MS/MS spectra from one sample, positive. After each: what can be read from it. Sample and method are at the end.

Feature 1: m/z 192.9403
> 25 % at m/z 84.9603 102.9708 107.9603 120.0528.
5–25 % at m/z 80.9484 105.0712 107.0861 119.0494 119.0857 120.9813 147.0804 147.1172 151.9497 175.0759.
Likely calcium adduct ion: CaCHN2O7+. (p = 0.54). RT 0.8 min.

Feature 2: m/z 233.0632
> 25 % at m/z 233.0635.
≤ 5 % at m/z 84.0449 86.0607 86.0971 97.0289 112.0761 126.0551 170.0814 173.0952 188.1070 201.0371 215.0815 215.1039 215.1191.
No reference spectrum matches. No confident formula. Losses from the precursor: CH4O to 201.0371. Small ions: 126.0551 C6H8NO2+, 112.0761 C6H10NO+, 97.0289 C5H5O2+, 86.0607 C4H8NO+, 84.0449 C4H6NO+. Commonly read as 84.0449 (glutamate or glutamine fragment), though other structures fit. RT 0.8 min.

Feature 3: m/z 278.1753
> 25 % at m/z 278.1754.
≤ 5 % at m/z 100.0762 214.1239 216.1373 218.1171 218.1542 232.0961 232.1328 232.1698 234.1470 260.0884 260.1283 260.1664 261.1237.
Ion formula probably C16H24NO3+. (p = 0.85). RT 0.9 min.
Peak formulas, by exact mass: 100.0762 C5H10NO+ | 214.1239 C14H16NO+ loss of C2H8O2 | 218.1542 C14H20NO+ loss of C2H4O2 | 232.1698 C15H22NO+ loss of CH2O2 | 260.1664 C16H22NO2+ loss of H2O | 278.1754 precursor

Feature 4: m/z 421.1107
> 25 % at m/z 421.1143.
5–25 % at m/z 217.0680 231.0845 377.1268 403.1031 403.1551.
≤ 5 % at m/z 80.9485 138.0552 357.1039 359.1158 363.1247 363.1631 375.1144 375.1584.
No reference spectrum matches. No confident formula. Small ions: 138.0552 C7H8NO2+. RT 0.9 min.

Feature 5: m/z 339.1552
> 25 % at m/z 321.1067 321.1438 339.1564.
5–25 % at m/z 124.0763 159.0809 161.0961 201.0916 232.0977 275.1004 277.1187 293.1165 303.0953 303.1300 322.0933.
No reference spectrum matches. No confident formula. Small ions: 124.0763 C7H10NO+. RT 1.6 min.

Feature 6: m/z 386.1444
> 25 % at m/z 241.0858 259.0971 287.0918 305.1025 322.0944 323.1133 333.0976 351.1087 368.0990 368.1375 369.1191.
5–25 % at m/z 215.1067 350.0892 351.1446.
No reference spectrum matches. Formula candidates: C17H24NO9+ 0.93. Under C17H24NO9+: assigned ions: 369.1191 C17H21O9+, 351.1087 C17H19O8+, 333.0976 C17H17O7+, 323.1133 C16H19O7+, 305.1025 C16H17O6+, 287.0918 C16H15O5+, 259.0971 C15H15O4+, 215.1067 C14H15O2+. Losses from the precursor: NH3 to 369.1191, H2O + NH3 to 351.1087. RT 2.2 min.

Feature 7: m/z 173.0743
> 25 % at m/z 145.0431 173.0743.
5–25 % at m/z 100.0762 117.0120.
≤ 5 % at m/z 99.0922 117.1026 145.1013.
C7H13N2OS+; most likely C7H12N2OS as [M+H]+. No structure assigned. (p = 0.72). RT 2.3 min.
Peak formulas, by exact mass: 99.0922 C5H11N2+ loss of C2H2OS | 100.0762 C5H10NO+ loss of C2H3NS | 117.0120 C3H5N2OS+ loss of C4H8 | 145.0431 C5H9N2OS+ loss of C2H4 | 173.0743 precursor

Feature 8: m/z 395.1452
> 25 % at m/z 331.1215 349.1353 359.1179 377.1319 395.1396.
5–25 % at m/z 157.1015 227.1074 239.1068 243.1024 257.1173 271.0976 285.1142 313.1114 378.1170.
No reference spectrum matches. No confident formula. Small ions: 157.1015 C12H13+. RT 3.0 min.

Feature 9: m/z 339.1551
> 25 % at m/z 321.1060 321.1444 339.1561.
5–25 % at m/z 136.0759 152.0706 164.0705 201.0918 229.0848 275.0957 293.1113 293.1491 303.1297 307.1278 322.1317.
Ion formula probably C16H23N2O6+. The call may need more than this one scan. RT 3.0 min.

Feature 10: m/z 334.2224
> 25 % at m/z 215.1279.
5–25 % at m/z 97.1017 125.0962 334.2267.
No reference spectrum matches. No confident formula. Small ions: 125.0962 C8H13O+, 97.1017 C7H13+. RT 4.3 min.

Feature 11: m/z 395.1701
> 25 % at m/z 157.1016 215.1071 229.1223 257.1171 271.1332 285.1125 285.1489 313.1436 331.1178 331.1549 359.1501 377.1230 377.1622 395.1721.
C20H27O8+; most likely C20H26O8 as [M+H]+. No structure assigned. Likely class: Prenol lipids. (p = 0.94). RT 4.8 min.
Peak formulas, by exact mass: 157.1016 C12H13+ | 215.1071 C14H15O2+ | 229.1223 C15H17O2+ | 271.1332 C17H19O3+ | 285.1125 C17H17O4+ | 285.1489 C18H21O3+ | 313.1436 C19H21O4+ loss of CH6O4 | 331.1549 C19H23O5+ loss of CH2O2 + H2O | 359.1501 C20H23O6+ loss of 2 H2O | 395.1721 precursor

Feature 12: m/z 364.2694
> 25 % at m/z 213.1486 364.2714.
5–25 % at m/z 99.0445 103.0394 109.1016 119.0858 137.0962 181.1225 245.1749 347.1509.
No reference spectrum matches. No confident formula. Small ions: 137.0962 C9H13O+, 119.0858 C9H11+, 109.1016 C8H13+, 103.0394 C4H7O3+, 99.0445 C5H7O2+. RT 5.7 min.

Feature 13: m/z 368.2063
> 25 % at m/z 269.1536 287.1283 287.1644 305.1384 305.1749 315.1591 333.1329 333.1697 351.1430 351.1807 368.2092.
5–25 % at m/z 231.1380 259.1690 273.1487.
C19H30NO6+; most likely C19H26O6 as [M+NH4]+. No structure assigned. (p = 0.98). RT 6.5 min.
Peak formulas, by exact mass: 231.1380 C15H19O2+ | 269.1536 C18H21O2+ loss of CH9NO4 | 273.1487 C17H21O3+ loss of C2H9NO3 | 287.1283 C17H19O4+ loss of C2H11NO2 | 287.1644 C18H23O3+ loss of CH7NO3 | 305.1749 C18H25O4+ loss of CH5NO2 | 351.1807 C19H27O6+ loss of NH3 | 368.2092 precursor

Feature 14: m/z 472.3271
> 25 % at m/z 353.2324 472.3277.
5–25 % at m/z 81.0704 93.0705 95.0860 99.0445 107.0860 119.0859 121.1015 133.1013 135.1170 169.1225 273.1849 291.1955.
Ion formula probably C25H46NO7+. The call may need more than this one scan. RT 7.2 min.

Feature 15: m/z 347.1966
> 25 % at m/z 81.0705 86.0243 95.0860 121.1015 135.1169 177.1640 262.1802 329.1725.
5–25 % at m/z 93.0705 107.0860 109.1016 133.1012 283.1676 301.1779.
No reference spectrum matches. No confident formula. Small ions: 135.1169 C10H15+, 133.1012 C10H13+, 121.1015 C9H13+, 109.1016 C8H13+, 107.0860 C8H11+, 95.0860 C7H11+, 93.0705 C7H9+, 86.0243 C3H4NO2+, 81.0705 C6H9+. RT 8.5 min.

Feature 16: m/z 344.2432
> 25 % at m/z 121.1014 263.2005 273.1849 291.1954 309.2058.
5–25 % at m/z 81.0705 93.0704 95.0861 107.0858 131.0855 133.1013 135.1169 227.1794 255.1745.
C18H34NO5+; most likely C18H30O5 as [M+NH4]+. No structure assigned. (p = 0.98). RT 8.7 min.
Peak formulas, by exact mass: 81.0705 C6H9+ | 93.0704 C7H9+ | 95.0861 C7H11+ | 107.0858 C8H11+ | 121.1014 C9H13+ | 131.0855 C10H11+ | 133.1013 C10H13+ | 135.1169 C10H15+ | 227.1794 C17H23+ | 255.1745 C18H23O+ loss of H11NO4 | 263.2005 C17H27O2+ loss of CH7NO3 | 273.1849 C18H25O2+ loss of H9NO3

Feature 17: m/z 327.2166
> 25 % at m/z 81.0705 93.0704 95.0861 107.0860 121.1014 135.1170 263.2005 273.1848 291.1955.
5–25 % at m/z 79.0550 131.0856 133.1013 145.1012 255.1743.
C18H31O5+; most likely C18H30O5 as [M+H]+. No structure assigned. (p = 0.84). RT 8.7 min.
Peak formulas, by exact mass: 79.0550 C6H7+ | 81.0705 C6H9+ | 93.0704 C7H9+ | 95.0861 C7H11+ | 107.0860 C8H11+ | 121.1014 C9H13+ | 131.0856 C10H11+ | 133.1013 C10H13+ | 135.1170 C10H15+ | 145.1012 C11H13+ | 255.1743 C18H23O+ loss of H8O4 | 263.2005 C17H27O2+ loss of CH2O2 + H2O

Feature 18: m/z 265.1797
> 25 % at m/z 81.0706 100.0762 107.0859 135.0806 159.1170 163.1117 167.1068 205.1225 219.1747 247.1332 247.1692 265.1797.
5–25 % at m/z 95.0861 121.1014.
The ion is C16H25O3+. (p = 1.00). RT 8.8 min.
Peak formulas, by exact mass: 81.0706 C6H9+ | 95.0861 C7H11+ | 107.0859 C8H11+ | 121.1014 C9H13+ | 135.0806 C9H11O+ | 159.1170 C12H15+ | 163.1117 C11H15O+ | 167.1068 C10H15O2+ loss of C6H10O | 205.1225 C13H17O2+ loss of C3H8O | 219.1747 C15H23O+ loss of CH2O2 | 247.1692 C16H23O2+ loss of H2O | 265.1797 precursor

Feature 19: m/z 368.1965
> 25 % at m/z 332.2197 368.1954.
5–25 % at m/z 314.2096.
Ion formula probably C18H32ClNNaO3+. RT 9.0 min.

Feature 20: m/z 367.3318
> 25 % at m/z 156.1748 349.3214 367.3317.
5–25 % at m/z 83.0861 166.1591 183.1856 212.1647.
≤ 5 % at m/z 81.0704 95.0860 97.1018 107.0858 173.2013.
C22H43N2O2+; most likely C22H42N2O2 as [M+H]+. No structure assigned. (p = 0.89). RT 9.3 min.
Chance of each structure: O=C1CCCCCCCCCCC(=O)NCCCCCCCCCCN1 as [M+H]+ (in silico) (0.09) | 1,13-diazacyclotetracosane-2,14-dione, O=C1CCCCCCCCCCNC(=O)CCCCCCCCCCN1 as [M+H]+ (0.09) | 12-(10-aminodecylamino)-12-oxododecanoic acid, NCCCCCCCCCCNC(=O)CCCCCCCCCCC(=O)O as [M+H-H2O]+ (0.03) | something else (0.79)
Peak formulas, by exact mass: 81.0704 C6H9+ | 83.0861 C6H11+ | 95.0860 C7H11+ | 97.1018 C7H13+ | 107.0858 C8H11+ | 156.1748 C10H22N+ | 166.1591 C11H20N+ | 173.2013 C10H25N2+ | 183.1856 C11H23N2+ | 212.1647 C12H22NO2+ | 367.3317 precursor

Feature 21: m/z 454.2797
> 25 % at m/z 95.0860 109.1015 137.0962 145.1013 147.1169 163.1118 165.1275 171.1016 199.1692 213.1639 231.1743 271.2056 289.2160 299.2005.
The ion is C24H40NO7+. (p = 0.99). RT 10.0 min.
Peak formulas, by exact mass: 95.0860 C7H11+ | 109.1015 C8H13+ | 137.0962 C9H13O+ | 145.1013 C11H13+ | 147.1169 C11H15+ | 163.1118 C11H15O+ | 165.1275 C11H17O+ | 171.1016 C9H15O3+ | 199.1692 C12H23O2+ | 213.1639 C16H21+ | 231.1743 C16H23O+

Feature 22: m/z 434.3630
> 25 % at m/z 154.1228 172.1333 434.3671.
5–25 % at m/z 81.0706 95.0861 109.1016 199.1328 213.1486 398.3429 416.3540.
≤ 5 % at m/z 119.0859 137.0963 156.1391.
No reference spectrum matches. No confident formula. Losses from the precursor: H2O to 416.3540. Small ions: 154.1228 C9H16NO+, 109.1016 C8H13+, 95.0861 C7H11+, 81.0706 C6H9+. RT 11.0 min.

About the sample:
Source given for the study: environmental samples
MS platform: Q Exactive
Preparation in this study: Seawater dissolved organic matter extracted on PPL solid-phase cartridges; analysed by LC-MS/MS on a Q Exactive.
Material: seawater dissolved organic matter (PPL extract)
Extract: PPL solid phase extraction
Setting: coastal survey (MBHUI)
Project: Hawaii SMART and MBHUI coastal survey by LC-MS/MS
